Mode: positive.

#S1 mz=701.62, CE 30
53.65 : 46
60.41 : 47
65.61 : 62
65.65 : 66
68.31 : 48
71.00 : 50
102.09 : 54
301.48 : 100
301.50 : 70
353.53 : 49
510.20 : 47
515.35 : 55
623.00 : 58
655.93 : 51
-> Best ion formula, uncertain: C42H82N2NaO4+. Another ion of the same compound would help confirm this. RT = 22.6 min

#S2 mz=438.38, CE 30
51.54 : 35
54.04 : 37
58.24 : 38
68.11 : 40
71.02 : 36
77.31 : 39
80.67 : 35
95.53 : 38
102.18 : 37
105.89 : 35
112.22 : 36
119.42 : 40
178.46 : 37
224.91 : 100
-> The ion is C23H52NO6+. A better scan would help confirm this. RT = 22.6 min

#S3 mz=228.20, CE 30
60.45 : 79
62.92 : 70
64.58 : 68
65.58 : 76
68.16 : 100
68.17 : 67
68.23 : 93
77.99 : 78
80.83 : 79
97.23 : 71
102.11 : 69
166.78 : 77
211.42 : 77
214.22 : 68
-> The ion is C13H26NO2+. A better scan would help confirm this. RT = 22.6 min

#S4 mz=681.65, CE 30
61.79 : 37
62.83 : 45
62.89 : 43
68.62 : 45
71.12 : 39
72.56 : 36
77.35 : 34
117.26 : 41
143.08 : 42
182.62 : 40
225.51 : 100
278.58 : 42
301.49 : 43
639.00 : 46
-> The ion is C42H85N2O4+. A better scan would help confirm this. RT = 22.7 min

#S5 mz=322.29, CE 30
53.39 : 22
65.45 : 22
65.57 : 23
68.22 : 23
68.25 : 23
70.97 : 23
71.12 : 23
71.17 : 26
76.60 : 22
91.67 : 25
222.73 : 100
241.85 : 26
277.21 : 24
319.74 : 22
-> Best ion formula, uncertain: C17H40NO4+. A better scan would help confirm this. RT = 22.7 min

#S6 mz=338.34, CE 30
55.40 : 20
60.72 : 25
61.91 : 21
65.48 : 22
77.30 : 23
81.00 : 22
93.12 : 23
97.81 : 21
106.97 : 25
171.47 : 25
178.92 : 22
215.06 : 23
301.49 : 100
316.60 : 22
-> The ion is C22H44NO+. A better scan would help confirm this. RT = 22.7 min

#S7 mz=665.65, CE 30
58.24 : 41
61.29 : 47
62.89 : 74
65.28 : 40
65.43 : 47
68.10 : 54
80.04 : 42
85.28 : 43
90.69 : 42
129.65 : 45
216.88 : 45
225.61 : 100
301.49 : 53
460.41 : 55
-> Best ion formula, uncertain: C42H85N2O3+. A better scan would help confirm this. RT = 22.7 min

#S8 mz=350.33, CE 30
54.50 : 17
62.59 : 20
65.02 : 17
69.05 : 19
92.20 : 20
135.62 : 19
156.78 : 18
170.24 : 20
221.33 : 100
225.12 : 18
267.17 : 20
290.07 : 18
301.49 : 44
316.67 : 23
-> The ion is C19H44NO4+. A better scan would help confirm this. RT = 22.7 min

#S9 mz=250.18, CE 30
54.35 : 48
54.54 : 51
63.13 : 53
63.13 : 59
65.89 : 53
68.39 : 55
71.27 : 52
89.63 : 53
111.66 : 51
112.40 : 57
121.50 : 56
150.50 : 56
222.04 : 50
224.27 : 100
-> The ion is C13H25NNaO2+. Another ion of the same compound would help confirm this. RT = 22.7 min

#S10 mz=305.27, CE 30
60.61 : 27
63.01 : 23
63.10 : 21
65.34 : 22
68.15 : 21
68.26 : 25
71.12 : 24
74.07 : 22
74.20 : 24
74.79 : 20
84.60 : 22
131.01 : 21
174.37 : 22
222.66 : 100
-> The ion is C17H37O4+. A better scan would help confirm this. RT = 22.7 min

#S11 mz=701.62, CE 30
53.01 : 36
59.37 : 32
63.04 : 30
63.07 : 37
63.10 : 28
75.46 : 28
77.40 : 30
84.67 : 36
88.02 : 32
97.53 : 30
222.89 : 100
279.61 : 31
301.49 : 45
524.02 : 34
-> The ion is C42H82N2NaO4+. Another ion of the same compound would help confirm this. RT = 22.7 min

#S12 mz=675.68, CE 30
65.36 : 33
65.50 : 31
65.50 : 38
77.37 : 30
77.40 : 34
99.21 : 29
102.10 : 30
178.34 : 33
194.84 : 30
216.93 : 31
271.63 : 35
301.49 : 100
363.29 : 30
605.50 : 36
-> Best ion formula, uncertain: C44H87N2O2+. Another ion of the same compound would help confirm this. RT = 22.7 min

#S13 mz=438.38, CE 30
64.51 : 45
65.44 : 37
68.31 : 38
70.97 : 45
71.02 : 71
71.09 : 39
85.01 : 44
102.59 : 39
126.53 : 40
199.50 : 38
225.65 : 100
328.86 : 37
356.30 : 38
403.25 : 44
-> The ion is C23H52NO6+. A better scan would help confirm this. RT = 22.7 min

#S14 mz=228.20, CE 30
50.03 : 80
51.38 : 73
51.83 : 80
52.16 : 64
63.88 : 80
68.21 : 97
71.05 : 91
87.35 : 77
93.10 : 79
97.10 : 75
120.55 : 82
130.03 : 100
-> The ion is C13H26NO2+. A better scan would help confirm this. RT = 22.7 min

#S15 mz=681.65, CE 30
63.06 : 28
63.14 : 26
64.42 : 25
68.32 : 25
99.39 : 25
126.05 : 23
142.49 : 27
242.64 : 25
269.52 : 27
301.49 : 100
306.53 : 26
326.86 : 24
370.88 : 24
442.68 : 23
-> The ion is C42H85N2O4+. A better scan would help confirm this. RT = 22.7 min

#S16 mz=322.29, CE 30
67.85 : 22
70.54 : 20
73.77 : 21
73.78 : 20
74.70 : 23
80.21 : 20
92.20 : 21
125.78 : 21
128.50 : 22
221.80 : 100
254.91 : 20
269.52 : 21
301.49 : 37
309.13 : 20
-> Best ion formula, uncertain: C17H40NO4+. A better scan would help confirm this. RT = 22.8 min

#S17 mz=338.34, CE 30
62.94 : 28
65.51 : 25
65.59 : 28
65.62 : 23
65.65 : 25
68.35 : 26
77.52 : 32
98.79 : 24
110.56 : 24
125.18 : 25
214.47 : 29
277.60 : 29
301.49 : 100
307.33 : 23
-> The ion is C22H44NO+. A better scan would help confirm this. RT = 22.8 min

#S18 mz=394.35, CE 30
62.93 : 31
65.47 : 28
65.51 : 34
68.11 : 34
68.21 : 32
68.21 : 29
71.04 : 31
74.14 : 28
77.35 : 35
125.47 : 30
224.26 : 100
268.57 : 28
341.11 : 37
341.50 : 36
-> The ion is C21H48NO5+. A better scan would help confirm this. RT = 22.8 min

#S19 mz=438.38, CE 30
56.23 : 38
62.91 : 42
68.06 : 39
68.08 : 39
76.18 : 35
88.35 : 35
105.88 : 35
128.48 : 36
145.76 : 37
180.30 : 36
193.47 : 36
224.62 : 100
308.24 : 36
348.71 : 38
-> The ion is C23H52NO6+. A better scan would help confirm this. RT = 22.8 min

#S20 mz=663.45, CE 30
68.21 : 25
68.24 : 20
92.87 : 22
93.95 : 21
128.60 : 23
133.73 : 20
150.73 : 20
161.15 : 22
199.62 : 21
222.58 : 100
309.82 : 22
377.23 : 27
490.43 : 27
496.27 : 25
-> Best ion formula, uncertain: C42H64O4P+. A better scan would help confirm this. RT = 22.8 min

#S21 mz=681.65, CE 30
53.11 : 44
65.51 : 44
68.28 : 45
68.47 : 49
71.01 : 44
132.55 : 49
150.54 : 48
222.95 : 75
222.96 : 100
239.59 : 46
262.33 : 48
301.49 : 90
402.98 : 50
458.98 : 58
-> The ion is C42H85N2O4+. A better scan would help confirm this. RT = 22.8 min

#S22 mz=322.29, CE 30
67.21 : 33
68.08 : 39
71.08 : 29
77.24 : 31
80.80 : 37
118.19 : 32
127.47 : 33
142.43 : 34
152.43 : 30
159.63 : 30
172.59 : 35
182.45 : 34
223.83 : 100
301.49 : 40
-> Best ion formula, uncertain: C17H40NO4+. A better scan would help confirm this. RT = 22.8 min

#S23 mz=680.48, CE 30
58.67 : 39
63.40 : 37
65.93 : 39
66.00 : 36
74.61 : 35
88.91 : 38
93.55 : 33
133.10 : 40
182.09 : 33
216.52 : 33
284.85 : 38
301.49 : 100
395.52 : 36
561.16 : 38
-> Best ion formula, uncertain: C42H67NO4P+. Another ion of the same compound would help confirm this. RT = 22.8 min

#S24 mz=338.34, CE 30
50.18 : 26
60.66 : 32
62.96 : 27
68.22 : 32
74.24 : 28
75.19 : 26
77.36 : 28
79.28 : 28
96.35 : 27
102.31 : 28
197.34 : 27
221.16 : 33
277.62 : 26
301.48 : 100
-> The ion is C22H44NO+. A better scan would help confirm this. RT = 22.9 min

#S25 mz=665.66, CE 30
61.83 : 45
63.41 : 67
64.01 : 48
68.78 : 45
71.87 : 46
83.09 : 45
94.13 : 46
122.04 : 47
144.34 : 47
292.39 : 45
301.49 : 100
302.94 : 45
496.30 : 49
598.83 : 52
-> Best ion formula, uncertain: C42H85N2O3+. A better scan would help confirm this. RT = 22.9 min

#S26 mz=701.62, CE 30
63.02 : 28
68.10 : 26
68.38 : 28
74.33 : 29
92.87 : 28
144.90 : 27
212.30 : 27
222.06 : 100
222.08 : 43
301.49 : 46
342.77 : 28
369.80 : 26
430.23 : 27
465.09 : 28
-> Best ion formula, uncertain: C42H82N2NaO4+. Another ion of the same compound would help confirm this. RT = 22.9 min

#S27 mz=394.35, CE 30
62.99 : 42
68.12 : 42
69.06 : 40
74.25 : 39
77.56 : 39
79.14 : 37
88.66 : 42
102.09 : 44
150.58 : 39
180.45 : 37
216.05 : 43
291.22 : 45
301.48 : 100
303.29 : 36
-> The ion is C21H48NO5+. A better scan would help confirm this. RT = 22.9 min

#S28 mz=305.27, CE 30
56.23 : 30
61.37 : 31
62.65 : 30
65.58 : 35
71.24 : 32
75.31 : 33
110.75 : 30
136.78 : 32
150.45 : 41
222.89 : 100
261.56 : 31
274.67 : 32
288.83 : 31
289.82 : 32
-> Best ion formula, uncertain: C17H37O4+. Another ion of the same compound would help confirm this. RT = 22.9 min

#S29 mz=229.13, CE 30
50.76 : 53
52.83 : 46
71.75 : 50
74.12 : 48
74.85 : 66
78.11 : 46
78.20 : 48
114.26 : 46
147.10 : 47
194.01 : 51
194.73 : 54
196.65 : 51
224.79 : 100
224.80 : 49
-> Best ion formula, uncertain: C9H17N4O3+. The call may need more than this one scan. The spectrum may be mixed. RT = 22.9 min

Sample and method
MS platform: Thermo Q Exactive HF-X Orbitrap
Study design: Lipidomics of plasma lipoprotein fractions separated by size exclusion chromatography from transgenic mice carrying human PNPLA3 I148M or wild-type PNPLA3. The aim is to compare triglyceride abundance across VLDL fractions to assess VLDL secretion differences.
Method: reversed phase C30, polarity switching
Run type: pooled QC
Sample: chromatography: Reversed phase; Thermo Accucore C30 (150 x 2.1 mm, 2.6 µm); sec fraction: QC Pool; sample source: Plasma VLDL Fraction
Project: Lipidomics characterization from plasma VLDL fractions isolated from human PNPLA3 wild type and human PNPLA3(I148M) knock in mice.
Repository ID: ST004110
